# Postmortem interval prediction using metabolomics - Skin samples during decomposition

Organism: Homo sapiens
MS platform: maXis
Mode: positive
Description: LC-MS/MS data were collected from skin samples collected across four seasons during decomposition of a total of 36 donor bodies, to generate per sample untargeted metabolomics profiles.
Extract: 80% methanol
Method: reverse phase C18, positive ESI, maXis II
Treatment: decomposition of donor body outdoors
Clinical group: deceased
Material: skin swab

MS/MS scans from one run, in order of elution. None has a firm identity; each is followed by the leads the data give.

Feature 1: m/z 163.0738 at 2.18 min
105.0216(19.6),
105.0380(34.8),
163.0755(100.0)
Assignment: Ion formula probably C10H11O2+. A better scan would help confirm this.

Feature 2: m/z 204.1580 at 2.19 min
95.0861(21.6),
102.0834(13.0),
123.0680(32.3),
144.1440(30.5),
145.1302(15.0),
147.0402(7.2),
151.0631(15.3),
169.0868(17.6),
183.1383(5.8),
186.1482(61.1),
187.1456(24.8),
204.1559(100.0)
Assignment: Mass differences fit H2O to 186.1482.

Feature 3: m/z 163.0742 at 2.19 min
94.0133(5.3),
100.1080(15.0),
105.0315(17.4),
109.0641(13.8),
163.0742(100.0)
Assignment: The ion is C10H11O2+. A better scan would help confirm this.

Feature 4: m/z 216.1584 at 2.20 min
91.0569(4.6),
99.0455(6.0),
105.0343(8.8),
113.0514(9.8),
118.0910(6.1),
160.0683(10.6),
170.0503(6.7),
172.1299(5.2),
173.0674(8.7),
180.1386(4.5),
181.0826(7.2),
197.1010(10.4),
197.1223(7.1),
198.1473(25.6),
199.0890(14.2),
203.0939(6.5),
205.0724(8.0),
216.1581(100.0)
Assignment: C11H22NO3+; most likely C11H21NO3 as [M+H]+. No structure assigned.

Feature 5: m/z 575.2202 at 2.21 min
185.0749(10.8),
185.1143(6.9) <C8H18NaO3+>,
211.0710(11.1) <C12H12NaO2+>,
226.1365(13.7),
233.0267(8.1) <C6H10NaO8+>,
233.0718(7.1),
241.1866(7.8),
261.1112(55.4),
262.1550(10.4),
268.0453(7.3),
290.0896(7.6),
337.0196(10.3),
337.1025(76.0) <C18H18NaO5+>,
338.0948(14.1),
360.0300(8.2),
365.0383(7.7),
365.1337(100.0) <C20H22NaO5+>,
366.1394(28.0)
Assignment: Ion formula probably C31H36NaO9+. A better scan would help confirm this. Confidence 0.73.

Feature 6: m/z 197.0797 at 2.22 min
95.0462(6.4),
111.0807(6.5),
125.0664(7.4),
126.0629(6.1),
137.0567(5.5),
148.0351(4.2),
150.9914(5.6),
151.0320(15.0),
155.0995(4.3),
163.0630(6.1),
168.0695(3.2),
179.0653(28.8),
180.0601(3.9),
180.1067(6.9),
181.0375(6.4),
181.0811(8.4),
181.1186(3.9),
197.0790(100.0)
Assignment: Ion formula probably C10H13O4+. A better scan would help confirm this.

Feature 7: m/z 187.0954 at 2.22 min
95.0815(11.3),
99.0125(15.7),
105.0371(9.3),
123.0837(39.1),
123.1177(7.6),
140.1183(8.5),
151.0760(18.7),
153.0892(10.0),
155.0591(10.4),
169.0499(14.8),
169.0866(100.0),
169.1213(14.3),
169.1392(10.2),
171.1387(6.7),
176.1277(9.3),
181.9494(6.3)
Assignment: Mass differences fit H2O to 169.0866, 2 H2O to 151.0760.

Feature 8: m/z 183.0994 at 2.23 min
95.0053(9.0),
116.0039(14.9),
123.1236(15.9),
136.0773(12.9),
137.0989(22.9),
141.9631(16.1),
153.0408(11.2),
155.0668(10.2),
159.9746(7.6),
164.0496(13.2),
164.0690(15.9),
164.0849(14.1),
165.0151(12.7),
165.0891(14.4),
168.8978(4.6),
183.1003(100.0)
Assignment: Ion formula probably C10H15O3+. A better scan would help confirm this.
